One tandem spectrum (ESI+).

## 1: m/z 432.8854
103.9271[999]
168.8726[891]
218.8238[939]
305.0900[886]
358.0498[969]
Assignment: Likely inorganic or metal-containing ion. Estimated probability 0.65. Elutes at 0.2 min. Energy setting: 23.

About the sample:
Species: Homo sapiens
Instrument: Thermo Orbitrap Exploris 240
Run details: treatment: mock infection; time: 24 hours post infection; material: cultured fibroblast cells; strain: HFF-hTERT fibroblasts; infection status: Uninfected
Title: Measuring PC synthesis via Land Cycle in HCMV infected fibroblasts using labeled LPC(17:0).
